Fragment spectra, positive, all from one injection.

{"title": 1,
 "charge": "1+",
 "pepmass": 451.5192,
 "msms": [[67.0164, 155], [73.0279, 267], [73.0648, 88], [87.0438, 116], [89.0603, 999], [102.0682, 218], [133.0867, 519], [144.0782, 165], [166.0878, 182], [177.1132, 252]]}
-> No annotation. tR 12.6 min.

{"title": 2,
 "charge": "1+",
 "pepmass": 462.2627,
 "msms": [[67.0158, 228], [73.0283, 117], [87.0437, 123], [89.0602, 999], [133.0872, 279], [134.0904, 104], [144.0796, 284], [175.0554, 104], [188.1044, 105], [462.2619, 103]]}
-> No confident match or formula. tR 12.6 min.

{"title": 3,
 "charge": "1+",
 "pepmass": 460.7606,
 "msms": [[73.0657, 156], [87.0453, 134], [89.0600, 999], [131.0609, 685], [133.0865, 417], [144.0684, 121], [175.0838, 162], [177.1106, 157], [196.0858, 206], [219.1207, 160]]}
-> No annotation. tR 12.6 min.

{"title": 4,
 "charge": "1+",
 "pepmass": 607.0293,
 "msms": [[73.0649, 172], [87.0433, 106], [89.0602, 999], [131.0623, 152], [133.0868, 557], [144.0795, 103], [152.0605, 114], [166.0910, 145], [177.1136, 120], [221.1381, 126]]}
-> Unassigned. tR 12.7 min.

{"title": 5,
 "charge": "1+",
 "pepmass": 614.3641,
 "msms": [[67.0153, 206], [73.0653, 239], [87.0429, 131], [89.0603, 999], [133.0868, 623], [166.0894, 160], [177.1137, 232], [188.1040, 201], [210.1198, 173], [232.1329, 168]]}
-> Unassigned. tR 12.7 min.

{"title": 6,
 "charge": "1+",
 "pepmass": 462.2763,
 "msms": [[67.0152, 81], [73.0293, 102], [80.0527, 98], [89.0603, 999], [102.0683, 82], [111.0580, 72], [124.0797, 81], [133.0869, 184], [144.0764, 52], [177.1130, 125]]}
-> No confident match or formula. tR 12.7 min.

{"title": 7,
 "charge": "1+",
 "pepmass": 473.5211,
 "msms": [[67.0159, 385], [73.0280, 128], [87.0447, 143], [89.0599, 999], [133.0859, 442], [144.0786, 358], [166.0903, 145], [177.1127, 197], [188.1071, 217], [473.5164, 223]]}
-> No confident match or formula. tR 12.7 min.

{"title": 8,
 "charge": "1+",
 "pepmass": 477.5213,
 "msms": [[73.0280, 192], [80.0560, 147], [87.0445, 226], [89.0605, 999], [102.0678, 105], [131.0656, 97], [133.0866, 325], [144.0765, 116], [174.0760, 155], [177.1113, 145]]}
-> Unknown. tR 12.7 min.

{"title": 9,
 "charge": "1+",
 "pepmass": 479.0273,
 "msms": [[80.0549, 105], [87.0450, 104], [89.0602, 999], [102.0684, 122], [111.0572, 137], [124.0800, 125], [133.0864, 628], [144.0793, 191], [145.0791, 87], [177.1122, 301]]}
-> Not annotated. tR 12.7 min.

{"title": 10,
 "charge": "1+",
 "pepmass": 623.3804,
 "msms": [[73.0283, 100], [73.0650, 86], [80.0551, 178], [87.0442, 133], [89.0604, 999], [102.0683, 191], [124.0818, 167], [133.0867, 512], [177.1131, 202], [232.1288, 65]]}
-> Unassigned. tR 12.7 min.

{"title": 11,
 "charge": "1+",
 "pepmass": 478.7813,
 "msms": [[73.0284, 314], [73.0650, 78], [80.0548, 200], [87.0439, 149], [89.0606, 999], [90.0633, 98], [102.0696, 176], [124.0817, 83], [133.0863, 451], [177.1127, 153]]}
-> Unknown. tR 12.8 min.

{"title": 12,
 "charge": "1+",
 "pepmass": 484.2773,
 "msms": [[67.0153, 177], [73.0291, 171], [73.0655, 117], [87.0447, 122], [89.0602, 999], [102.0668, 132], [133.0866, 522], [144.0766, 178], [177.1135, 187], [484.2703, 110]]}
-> No confident match or formula. tR 12.8 min.

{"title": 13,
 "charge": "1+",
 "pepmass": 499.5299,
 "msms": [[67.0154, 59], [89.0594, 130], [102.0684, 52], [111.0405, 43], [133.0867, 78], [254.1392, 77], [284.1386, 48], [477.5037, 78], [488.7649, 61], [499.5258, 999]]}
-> Unknown. tR 12.8 min.

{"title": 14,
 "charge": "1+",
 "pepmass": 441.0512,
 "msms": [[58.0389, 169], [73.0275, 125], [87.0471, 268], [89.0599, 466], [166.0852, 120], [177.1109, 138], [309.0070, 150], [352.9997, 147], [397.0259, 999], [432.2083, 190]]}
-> Losses from the precursor: C5H8O4 to 309.0070. tR 12.8 min.

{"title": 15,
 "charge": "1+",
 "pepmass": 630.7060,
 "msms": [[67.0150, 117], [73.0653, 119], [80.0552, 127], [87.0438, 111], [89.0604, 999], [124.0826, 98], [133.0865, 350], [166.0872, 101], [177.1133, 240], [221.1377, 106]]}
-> Not annotated. tR 12.8 min.

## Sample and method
Organism or sample type: Mus musculus
Instrument: 6545 Q-TOF LC/MS
Preparation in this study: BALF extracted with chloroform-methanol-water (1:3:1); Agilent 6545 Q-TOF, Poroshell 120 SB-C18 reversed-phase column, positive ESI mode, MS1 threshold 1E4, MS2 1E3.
Treatment: ARDS, sham treatment
Latitude and longitude as deposited: 40.00 N, 83.02 W
Material: bronchoalveolar lavage fluid
Extract: chloroform-methanol-water (1:3:1)
Health: ARDS
Project: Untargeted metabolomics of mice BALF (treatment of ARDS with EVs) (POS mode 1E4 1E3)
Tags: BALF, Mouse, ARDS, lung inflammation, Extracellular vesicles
